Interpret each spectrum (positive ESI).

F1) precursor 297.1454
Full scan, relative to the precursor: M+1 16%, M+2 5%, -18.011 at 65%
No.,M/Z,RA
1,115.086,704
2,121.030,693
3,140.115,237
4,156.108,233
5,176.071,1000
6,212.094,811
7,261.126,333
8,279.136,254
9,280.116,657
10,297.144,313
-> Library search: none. Formula: undetermined. By mass alone: 115.086 C5H11N2O+. Retention 16.5 min. Collision energy 21.

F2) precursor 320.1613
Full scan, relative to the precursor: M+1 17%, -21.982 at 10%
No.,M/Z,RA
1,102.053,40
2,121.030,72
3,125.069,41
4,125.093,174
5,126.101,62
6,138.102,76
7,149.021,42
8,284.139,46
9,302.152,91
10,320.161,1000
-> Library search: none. Formula: undetermined. Precursor loses 2 H2O to 284.139. By mass alone: 138.102 C7H12N3+, 126.101 C6H12N3+. Retention 16.5 min. Collision energy 23.

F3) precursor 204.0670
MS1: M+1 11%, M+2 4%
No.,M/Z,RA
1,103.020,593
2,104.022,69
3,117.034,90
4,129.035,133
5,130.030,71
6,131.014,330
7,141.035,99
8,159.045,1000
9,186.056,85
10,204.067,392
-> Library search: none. Formula: undetermined. Precursor loses CH3NO to 159.045, C2H5NO2 to 129.035. Retention 16.6 min. Collision energy 14.

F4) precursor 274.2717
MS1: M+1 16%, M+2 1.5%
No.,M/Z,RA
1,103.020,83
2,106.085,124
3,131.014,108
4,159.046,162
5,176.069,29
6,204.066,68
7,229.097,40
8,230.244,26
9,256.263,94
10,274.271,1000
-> Ion C16H36NO2+, likely [M+H]+ of C16H35NO2; structure open. Retention 16.6 min. Collision energy 19.

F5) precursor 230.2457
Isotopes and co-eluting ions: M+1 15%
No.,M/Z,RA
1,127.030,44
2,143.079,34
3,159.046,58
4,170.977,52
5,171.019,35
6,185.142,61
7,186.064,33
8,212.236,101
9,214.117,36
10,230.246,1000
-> Best ion formula, uncertain: C14H32NO+. Possibly formed in the source. Retention 16.6 min. Collision energy 16.

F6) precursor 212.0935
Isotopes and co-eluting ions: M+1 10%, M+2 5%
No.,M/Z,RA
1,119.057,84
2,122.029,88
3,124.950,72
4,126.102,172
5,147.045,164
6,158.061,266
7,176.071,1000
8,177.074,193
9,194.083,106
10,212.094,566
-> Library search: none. Formula: undetermined. Precursor loses H2O to 194.083, 2 H2O to 176.071, 3 H2O to 158.061. By mass alone: 126.102 C6H12N3+. Retention 16.6 min. Collision energy 14.5.

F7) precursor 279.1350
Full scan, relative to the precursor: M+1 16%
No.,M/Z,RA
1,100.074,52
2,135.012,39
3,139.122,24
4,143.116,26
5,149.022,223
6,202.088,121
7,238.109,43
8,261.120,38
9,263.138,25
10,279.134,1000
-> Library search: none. Ranked ion formulas (unconfirmed): C11H23N2O4S+ (score 0.08, explains 37%). By mass alone: 139.122 C8H15N2+. Retention 16.7 min. Collision energy 20.

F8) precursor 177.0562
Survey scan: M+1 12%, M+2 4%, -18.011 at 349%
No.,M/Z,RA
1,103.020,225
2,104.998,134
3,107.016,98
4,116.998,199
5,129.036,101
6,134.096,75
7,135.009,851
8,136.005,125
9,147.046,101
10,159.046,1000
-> Reads as aluminium adduct ion (AlC5H12NO4+). Estimated probability 0.73. Retention 16.7 min. Collision energy 11.7.

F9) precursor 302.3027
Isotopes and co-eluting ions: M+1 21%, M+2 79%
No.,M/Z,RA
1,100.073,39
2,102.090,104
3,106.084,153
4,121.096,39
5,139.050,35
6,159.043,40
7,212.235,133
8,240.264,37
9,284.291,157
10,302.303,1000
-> Best ion formula, uncertain: C18H40NO2+. This scan alone may not settle the call. Retention 16.7 min. Collision energy 22.

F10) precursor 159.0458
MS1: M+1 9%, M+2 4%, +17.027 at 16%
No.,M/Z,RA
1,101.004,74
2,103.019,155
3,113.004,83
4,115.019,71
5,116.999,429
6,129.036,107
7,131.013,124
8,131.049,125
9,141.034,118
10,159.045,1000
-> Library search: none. Formula: undetermined. Precursor loses H2O to 141.034, CH2O to 129.036, C3H6 to 116.999, C2H6O to 113.004. Retention 16.7 min. Collision energy 10.

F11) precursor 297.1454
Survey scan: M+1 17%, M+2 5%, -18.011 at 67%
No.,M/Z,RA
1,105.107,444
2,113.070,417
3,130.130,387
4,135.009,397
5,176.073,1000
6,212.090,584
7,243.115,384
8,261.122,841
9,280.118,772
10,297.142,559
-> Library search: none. Formula: undetermined. Precursor loses NH3 to 280.118, 3 H2O to 243.115. By mass alone: 113.070 C5H9N2O+. Retention 16.7 min. Collision energy 21.

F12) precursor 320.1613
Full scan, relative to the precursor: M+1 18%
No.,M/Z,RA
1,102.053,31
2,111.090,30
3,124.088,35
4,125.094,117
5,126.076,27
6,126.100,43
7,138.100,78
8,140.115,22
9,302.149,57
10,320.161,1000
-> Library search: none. Formula: undetermined. By mass alone: 102.053 C4H8NO2+. Retention 16.7 min. Collision energy 23.

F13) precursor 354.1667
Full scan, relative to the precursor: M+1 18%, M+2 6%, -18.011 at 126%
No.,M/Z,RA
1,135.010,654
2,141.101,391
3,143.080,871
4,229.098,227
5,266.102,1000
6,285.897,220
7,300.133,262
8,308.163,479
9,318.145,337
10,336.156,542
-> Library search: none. Formula: undetermined. Precursor loses H2O to 336.156, 2 H2O to 318.145. By mass alone: 143.080 C6H11N2O2+, 141.101 C7H13N2O+. Retention 16.7 min. Collision energy 26.

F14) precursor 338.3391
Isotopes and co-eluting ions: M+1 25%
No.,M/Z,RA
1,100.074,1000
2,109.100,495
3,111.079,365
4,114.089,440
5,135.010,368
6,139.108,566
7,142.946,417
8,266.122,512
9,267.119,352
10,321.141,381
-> Best ion formula, uncertain: C22H44NO+. Much of the strong signal is not assigned to this ion. Retention 16.8 min. Collision energy 24.6.

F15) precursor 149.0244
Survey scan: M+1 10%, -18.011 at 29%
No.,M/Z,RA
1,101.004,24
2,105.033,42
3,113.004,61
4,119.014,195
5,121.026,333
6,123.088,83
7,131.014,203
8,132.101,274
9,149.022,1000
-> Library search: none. Formula: undetermined. Precursor loses H2O to 131.014, CH2O to 119.014, 2 H2O to 113.004. Retention 16.8 min. Collision energy 9.

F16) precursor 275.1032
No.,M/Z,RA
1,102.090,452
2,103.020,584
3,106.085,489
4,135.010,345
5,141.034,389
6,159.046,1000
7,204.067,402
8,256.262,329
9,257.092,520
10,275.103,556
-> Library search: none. Formula: undetermined. Precursor loses H2O to 257.092. By mass alone: 106.085 C4H12NO2+. Retention 16.8 min. Collision energy 20.

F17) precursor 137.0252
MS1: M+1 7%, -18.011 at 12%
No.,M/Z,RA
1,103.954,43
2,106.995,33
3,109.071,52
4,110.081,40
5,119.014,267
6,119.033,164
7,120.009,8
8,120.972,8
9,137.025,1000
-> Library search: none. Formula: undetermined. Precursor loses H2O to 119.014. Retention 16.8 min. Collision energy 8.5.

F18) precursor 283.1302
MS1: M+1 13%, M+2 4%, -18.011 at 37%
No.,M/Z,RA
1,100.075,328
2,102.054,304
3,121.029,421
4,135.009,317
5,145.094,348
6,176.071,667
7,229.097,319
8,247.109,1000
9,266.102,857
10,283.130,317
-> Ion C10H23N2O5S+, likely [M+H]+ of C10H22N2O5S; structure open. Estimated probability 0.76. Retention 16.8 min. Collision energy 20.
Peak formulas, by exact mass: 100.075 C5H10NO+; 102.054 C4H8NO2+; 135.009 C4H7O3S+; 247.109 C10H19N2O3S+ loss of 2 H2O; 283.130 C10H23N2O5S+ precursor

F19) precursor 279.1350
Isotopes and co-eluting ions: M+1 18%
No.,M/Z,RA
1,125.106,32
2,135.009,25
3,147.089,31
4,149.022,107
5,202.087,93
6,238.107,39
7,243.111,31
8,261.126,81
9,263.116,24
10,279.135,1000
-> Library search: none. Formula: undetermined. By mass alone: 125.106 C7H13N2+. Retention 16.8 min. Collision energy 20.

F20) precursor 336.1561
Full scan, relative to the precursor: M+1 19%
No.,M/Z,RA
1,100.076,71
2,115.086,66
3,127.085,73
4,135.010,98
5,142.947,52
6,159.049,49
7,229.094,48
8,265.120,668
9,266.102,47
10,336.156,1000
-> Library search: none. Ranked ion formulas (unconfirmed): C13H26N3O5S+ (score 0.09, explains 41%). By mass alone: 115.086 C5H11N2O+. Retention 16.8 min. Collision energy 24.

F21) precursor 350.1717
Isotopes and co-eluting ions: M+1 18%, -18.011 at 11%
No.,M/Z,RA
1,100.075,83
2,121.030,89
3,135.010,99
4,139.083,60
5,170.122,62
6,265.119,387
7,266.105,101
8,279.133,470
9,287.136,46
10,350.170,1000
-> Reads as iron adduct ion (FeC15H34O5+). Estimated probability 0.57. Retention 16.9 min. Collision energy 26.

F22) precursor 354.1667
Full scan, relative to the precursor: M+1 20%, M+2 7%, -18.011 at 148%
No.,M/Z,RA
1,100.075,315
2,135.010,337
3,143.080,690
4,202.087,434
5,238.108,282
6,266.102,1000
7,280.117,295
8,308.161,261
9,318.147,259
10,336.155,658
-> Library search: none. Formula: undetermined. Precursor loses CH2O2 to 308.161. By mass alone: 143.080 C6H11N2O2+, 100.075 C5H10NO+. Retention 16.9 min. Collision energy 26.

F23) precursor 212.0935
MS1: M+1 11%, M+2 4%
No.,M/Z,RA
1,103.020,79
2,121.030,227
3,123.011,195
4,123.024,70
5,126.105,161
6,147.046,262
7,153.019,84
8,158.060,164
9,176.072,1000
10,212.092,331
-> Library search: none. Ranked ion formulas (unconfirmed): C7H18NO4S+ (score 0.18, explains 28%). Precursor loses 2 H2O to 176.072, C3H9NO2 to 121.030. Retention 17.0 min. Collision energy 14.5.

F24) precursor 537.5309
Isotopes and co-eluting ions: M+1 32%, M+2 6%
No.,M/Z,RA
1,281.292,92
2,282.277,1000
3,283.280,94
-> [M+H]+ of C34H68N2O2; a weak lead is N-[2-(hexadecanoylamino)ethyl]hexadecanamide, CCCCCCCCCCCCCCCC(=O)NCCNC(=O)CCCCCCCCCCCCCCC or something close to it. Estimated probability 0.66. Retention 17.0 min. Collision energy 41.
Peak formulas, by exact mass: 281.292 C18H37N2+; 282.277 C18H36NO+
Candidates for C34H68N2O2 [M+H]+, with the chance of each: N-[2-(hexadecanoylamino)ethyl]hexadecanamide, CCCCCCCCCCCCCCCC(=O)NCCNC(=O)CCCCCCCCCCCCCCC 0.66; none of these 0.34

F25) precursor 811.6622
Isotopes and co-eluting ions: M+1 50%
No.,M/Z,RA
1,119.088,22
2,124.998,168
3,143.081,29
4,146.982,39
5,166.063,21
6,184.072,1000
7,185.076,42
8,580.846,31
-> Tentatively the lipid SM 42:3;O2 (C47H91N2O6P, [M+H]+). Estimated probability 0.56. Retention 17.0 min. Collision energy 62.
Peak formulas, by exact mass: 184.072 C5H15NO4P+

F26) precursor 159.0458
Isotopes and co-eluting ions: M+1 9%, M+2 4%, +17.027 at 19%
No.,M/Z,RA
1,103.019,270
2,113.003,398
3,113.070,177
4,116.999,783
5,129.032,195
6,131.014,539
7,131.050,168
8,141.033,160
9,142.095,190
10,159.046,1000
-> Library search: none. Formula: undetermined. Precursor loses CO to 131.050, C2H4 to 131.014, C3H6 to 116.999, C2H6O to 113.003. By mass alone: 113.070 C5H9N2O+. Retention 17.0 min. Collision energy 10.

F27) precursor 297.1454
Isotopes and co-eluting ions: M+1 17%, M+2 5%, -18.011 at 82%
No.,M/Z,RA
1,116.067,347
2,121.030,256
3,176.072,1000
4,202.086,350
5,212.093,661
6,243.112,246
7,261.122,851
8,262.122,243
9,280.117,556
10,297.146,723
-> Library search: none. Formula: undetermined. Retention 17.0 min. Collision energy 21.

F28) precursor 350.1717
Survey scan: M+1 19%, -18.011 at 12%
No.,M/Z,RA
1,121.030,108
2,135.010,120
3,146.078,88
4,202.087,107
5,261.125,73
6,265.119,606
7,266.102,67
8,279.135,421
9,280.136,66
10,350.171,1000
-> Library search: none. Ranked ion formulas (unconfirmed): C14H28N3O5S+ (score 0.22, explains 56%). Retention 17.0 min. Collision energy 26.

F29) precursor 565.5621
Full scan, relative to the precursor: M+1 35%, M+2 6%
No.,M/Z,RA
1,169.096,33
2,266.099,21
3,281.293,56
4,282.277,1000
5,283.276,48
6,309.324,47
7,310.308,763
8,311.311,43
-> Likely N-[2-(hexadecanoylamino)ethyl]octadecanamide, CCCCCCCCCCCCCCCCCC(=O)NCCNC(=O)CCCCCCCCCCCCCCC or a close isomer (C36H72N2O2, [M+H]+). Estimated probability 0.72. Retention 17.1 min. Collision energy 43.
Peak formulas, by exact mass: 281.293 C18H37N2+; 282.277 C18H36NO+; 309.324 C20H41N2+; 310.308 C20H40NO+
Candidates for C36H72N2O2 [M+H]+, with the chance of each: N-[2-(hexadecanoylamino)ethyl]octadecanamide, CCCCCCCCCCCCCCCCCC(=O)NCCNC(=O)CCCCCCCCCCCCCCC 0.72; none of these 0.28

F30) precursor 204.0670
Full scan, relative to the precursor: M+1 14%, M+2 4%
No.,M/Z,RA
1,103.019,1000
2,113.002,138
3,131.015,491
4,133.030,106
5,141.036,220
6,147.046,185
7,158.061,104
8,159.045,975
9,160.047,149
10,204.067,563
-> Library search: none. Formula: undetermined. Precursor loses CH3NO to 159.045, CH2O2 to 158.061. Retention 17.1 min. Collision energy 14.

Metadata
Source: Homo sapiens
MS platform: Agilent 6550 QTOF
Run details: method: HILIC positive mode; material: follicular fluid; fertility status: Control; sample source: Follicular fluid
Title: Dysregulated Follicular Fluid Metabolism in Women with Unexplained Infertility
